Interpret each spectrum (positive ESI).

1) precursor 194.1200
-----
    [194.117, 100] precursor
    [135.044, 53] C8H7O2+ loss of C3H9N
    [58.066, 17] C3H8N+ loss of C8H8O2
    [89.060, 16]
    [133.086, 4]
    [107.049, 3] C7H7O+ loss of C4H9NO
    [87.044, 2]
    [136.048, 2]
    [152.082, 1]
    [136.087, 1]
    [135.091, 1]
    [152.118, 1]
-----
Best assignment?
Ion C11H16NO2+, likely [M+H]+ of C11H15NO2; structure open. RT 5.3 min.
Possible structures for C11H15NO2 [M+H]+ (probability): Butyl 4-aminobenzoate, CCCCOC(=O)c1ccc(N)cc1, p=0.20; pentyl pyridine-4-carboxylate, CCCCCOC(=O)c1ccncc1, p=0.04; other, p=0.76

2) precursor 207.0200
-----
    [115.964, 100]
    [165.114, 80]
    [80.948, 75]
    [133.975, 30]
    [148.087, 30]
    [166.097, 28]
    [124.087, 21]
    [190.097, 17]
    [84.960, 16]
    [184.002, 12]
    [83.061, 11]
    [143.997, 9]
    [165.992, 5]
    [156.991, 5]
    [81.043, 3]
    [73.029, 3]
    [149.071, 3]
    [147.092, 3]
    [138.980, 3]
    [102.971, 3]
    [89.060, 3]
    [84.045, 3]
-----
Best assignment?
Formula: undetermined. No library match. RT 5.3 min.

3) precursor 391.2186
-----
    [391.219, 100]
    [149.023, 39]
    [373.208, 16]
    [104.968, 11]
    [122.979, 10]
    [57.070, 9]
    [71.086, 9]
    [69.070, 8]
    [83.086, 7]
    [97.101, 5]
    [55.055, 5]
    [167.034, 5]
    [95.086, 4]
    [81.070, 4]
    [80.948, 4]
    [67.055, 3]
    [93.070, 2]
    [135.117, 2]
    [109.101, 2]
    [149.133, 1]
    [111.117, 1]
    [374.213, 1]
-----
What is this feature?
Losses from the precursor: H2O to 373.208. Low-mass fragments fit 97.101 C7H13+, 95.086 C7H11+, 93.070 C7H9+, 83.086 C6H11+, 81.070 C6H9+, 71.086 C5H11+, 69.070 C5H9+, 67.055 C5H7+, 57.070 C4H9+, 55.055 C4H7+. Formula: undetermined. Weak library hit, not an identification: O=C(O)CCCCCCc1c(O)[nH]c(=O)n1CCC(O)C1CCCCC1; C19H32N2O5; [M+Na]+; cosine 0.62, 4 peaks. RT 5.3 min.

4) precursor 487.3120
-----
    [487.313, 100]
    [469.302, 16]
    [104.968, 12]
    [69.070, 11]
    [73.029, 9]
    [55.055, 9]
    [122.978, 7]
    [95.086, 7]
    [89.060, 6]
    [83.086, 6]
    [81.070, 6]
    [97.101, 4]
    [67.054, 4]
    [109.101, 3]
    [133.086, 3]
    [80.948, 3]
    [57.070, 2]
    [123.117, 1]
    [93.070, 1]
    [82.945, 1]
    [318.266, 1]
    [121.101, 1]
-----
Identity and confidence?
Losses from the precursor: H2O to 469.302. Low-mass fragments fit 123.117 C9H15+, 121.101 C9H13+, 109.101 C8H13+, 97.101 C7H13+, 95.086 C7H11+, 93.070 C7H9+, 89.060 C4H9O2+, 83.086 C6H11+, 81.070 C6H9+, 73.029 C3H5O2+, 69.070 C5H9+, 67.054 C5H7+, 57.070 C4H9+, 55.055 C4H7+. Commonly read as 89.060 (polyethylene glycol unit), though other structures fit. Formula: undetermined. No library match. RT 5.4 min.

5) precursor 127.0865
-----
    [109.028, 100]
    [127.087, 81] precursor
    [59.061, 72] C2H7N2+ loss of C4H4O
    [85.076, 45] C4H9N2+ loss of C2H2O
    [81.034, 40] C5H5O+ loss of CH6N2
    [85.040, 37] C3H5N2O+ loss of C3H6
    [69.034, 24] C4H5O+ loss of C2H6N2
    [68.050, 21] C4H6N+ loss of C2H5NO
    [99.092, 16] C5H11N2+ loss of CO
    [82.065, 15] C5H8N+ loss of CH3NO
    [86.060, 13] C4H8NO+ loss of C2H3N
    [110.060, 11] C6H8NO+ loss of NH3
    [86.097, 9]
    [110.024, 8]
    [84.045, 7] C4H6NO+ loss of C2H5N
    [53.039, 5] C4H5+ loss of C2H6N2O
    [60.045, 5] C2H6NO+ loss of C4H5N
    [55.055, 4]
    [58.066, 4]
    [84.081, 3]
    [109.076, 3]
    [69.070, 3]
-----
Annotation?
Ion C6H11N2O+, likely [M+H]+ of C6H10N2O; structure open. RT 5.4 min.
Possible structures for C6H10N2O [M+H]+ (probability): 2,4-dimethyl-4,5-dihydro-1H-pyrimidin-6-one, CC1=NC(C)CC(=O)N1, p=0.51; 2,5-dimethyl-4,5-dihydro-1H-pyrimidin-6-one, CC1=NCC(C)C(=O)N1, p=0.12; 2-methyl-1,4,5,6-tetrahydro-1,3-diazepin-7-one, CC1=NCCCC(=O)N1, p=0.05; other, p=0.32

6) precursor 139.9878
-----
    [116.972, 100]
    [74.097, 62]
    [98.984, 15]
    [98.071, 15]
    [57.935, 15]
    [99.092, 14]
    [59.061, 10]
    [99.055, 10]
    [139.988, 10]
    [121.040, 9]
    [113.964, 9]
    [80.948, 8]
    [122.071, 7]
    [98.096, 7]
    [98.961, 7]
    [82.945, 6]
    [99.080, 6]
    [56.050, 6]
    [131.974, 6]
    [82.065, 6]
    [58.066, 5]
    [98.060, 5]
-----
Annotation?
Likely inorganic or metal-containing ion. This scan alone may not settle the call. RT 5.4 min.

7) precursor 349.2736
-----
    [349.274, 100] precursor
    [179.143, 81] C12H19O+ loss of C10H18O2
    [123.080, 12] C8H11O+
    [151.112, 11] C10H15O+ loss of C12H22O2
    [293.211, 7] C18H29O3+ loss of C4H8
    [180.147, 6]
    [331.263, 5] C22H35O2+ loss of H2O
    [109.065, 5] C7H9O+
    [71.086, 4] C5H11+
    [81.070, 4] C6H9+
    [107.085, 4] C8H11+
    [69.070, 3] C5H9+
    [193.158, 3]
    [121.101, 3]
    [95.085, 3]
    [119.085, 3]
    [109.101, 3]
    [80.948, 3]
    [57.070, 2]
-----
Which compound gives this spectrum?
[M+H]+ of C22H36O3; a weak lead is 12,15-Epoxy-13,14-dimethyleicosa-10,12,14-trienoic acid, CCCCCc1oc(C=CCCCCCCCCC(=O)O)c(C)c1C or something close to it. RT 5.4 min.
Possible structures for C22H36O3 [M+H]+ (probability): 12,15-Epoxy-13,14-dimethyleicosa-10,12,14-trienoic acid, CCCCCc1oc(C=CCCCCCCCCC(=O)O)c(C)c1C, p=0.54; other, p=0.46

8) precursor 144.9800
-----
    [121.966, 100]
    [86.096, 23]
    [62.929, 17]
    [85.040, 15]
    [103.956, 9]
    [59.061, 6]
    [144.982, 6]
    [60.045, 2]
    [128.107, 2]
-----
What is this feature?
Likely inorganic or metal-containing ion. This scan alone may not settle the call. RT 5.4 min.

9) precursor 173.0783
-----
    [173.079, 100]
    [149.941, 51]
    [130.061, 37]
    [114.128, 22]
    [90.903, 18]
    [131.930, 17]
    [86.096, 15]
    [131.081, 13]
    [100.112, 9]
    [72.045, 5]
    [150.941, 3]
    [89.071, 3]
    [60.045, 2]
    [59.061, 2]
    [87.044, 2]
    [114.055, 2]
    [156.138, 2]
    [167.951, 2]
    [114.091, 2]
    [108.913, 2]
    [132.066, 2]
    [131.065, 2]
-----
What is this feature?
Low-mass fragments fit 131.081 C5H11N2O2+. Formula: undetermined. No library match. RT 5.4 min.

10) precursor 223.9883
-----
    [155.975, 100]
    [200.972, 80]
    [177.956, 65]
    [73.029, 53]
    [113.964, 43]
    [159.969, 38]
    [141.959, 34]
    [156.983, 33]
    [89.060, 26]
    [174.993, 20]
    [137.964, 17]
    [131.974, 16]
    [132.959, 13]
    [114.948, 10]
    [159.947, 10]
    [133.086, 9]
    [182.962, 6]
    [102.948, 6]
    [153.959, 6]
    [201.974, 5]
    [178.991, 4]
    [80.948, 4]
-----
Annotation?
Likely inorganic or metal-containing ion. RT 5.5 min.

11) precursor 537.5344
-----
    [282.279, 100] C18H36NO+
    [281.295, 30] C18H37N2+
    [299.305, 23] C18H39N2O+
    [283.282, 8]
    [537.535, 6] precursor
    [57.070, 4]
    [71.086, 2]
-----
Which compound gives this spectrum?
[M+H]+ of C34H68N2O2; a weak lead is N-[2-(hexadecanoylamino)ethyl]hexadecanamide, CCCCCCCCCCCCCCCC(=O)NCCNC(=O)CCCCCCCCCCCCCCC or something close to it. RT 5.5 min.
Possible structures for C34H68N2O2 [M+H]+ (probability): N-[2-(hexadecanoylamino)ethyl]hexadecanamide, CCCCCCCCCCCCCCCC(=O)NCCNC(=O)CCCCCCCCCCCCCCC, p=0.68; other, p=0.32

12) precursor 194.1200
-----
    [194.117, 100] precursor
    [135.044, 55] C8H7O2+ loss of C3H9N
    [58.066, 16] C3H8N+ loss of C8H8O2
    [89.060, 15]
    [133.086, 3]
    [107.049, 2]
    [87.044, 2]
    [136.047, 2]
    [152.118, 2]
    [135.117, 2]
-----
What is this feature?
Ion C11H16NO2+, likely [M+H]+ of C11H15NO2; structure open. RT 5.5 min.
Possible structures for C11H15NO2 [M+H]+ (probability): Butyl 4-aminobenzoate, CCCCOC(=O)c1ccc(N)cc1, p=0.20; pentyl pyridine-4-carboxylate, CCCCCOC(=O)c1ccncc1, p=0.04; other, p=0.76

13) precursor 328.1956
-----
    [62.060, 100]
    [89.060, 32] C4H9O2+
    [133.086, 18] C6H13O3+ loss of C7H17NO5
    [73.029, 15] C3H5O2+
    [311.294, 11]
    [283.175, 9] C12H27O7+ loss of CH3NO
    [57.070, 6] C4H9+
    [80.948, 6]
    [71.086, 5] C5H11+
    [177.112, 5] C8H17O4+ loss of C5H13NO4
    [95.085, 4]
    [85.101, 4]
    [310.311, 3]
    [109.101, 3]
    [82.945, 2]
    [81.070, 2]
    [97.101, 2]
-----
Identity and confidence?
Ion formula C13H30NO8+; adduct and structure open. Class: Carboxylic acids and derivatives. This scan alone may not settle the call. RT 5.5 min.

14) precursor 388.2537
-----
    [89.060, 100] C4H9O2+ (*CCOCCO)
    [133.086, 63] C6H13O3+ (*CCOCCOCCO)
    [371.228, 21] C16H35O9+ loss of NH3
    [177.112, 20] C8H17O4+ (*CCOCCOCCOCCO)
    [80.948, 8]
    [82.945, 7]
    [184.889, 4]
    [87.044, 3]
    [107.071, 2]
-----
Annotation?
Likely Octaethylene glycol, OCCOCCOCCOCCOCCOCCOCCOCCO (C16H34O9, [M+NH4]+). RT 5.5 min.
Possible structures for C16H34O9 [M+NH4]+ (probability): Octaethylene glycol, OCCOCCOCCOCCOCCOCCOCCOCCO, p=0.89; other, p=0.11

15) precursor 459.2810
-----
    [459.282, 100] precursor
    [441.271, 17] C20H41O10+ loss of H2O
    [89.060, 14] C4H9O2+
    [69.070, 11] C5H9+
    [104.968, 11]
    [95.086, 9] C7H11+
    [122.979, 9]
    [83.086, 7] C6H11+
    [81.070, 7] C6H9+
    [133.086, 7] C6H13O3+
    [55.055, 6] C4H7+
    [73.029, 5] C3H5O2+
    [67.055, 5] C5H7+
    [97.101, 4] C7H13+
    [109.101, 4] C8H13+
    [80.948, 4]
    [177.113, 2] C8H17O4+
    [121.101, 2] C9H13+
    [57.070, 2] C4H9+
    [442.275, 1]
    [93.070, 1] C7H9+
    [123.117, 1] C9H15+
-----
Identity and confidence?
[M+H]+ of C20H42O11; best candidate, uncertain: decaethylene glycol, OCCOCCOCCOCCOCCOCCOCCOCCOCCOCCO. This scan alone may not settle the call. RT 5.5 min.
Possible structures for C20H42O11 [M+H]+ (probability): decaethylene glycol, OCCOCCOCCOCCOCCOCCOCCOCCOCCOCCO, p=0.69; other, p=0.31

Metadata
Source given for the study: environmental samples
Instrument: Q Exactive
Preparation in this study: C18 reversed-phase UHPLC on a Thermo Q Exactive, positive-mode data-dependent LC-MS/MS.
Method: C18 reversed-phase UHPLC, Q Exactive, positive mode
Study: EMP 500 Metabolomics
MassIVE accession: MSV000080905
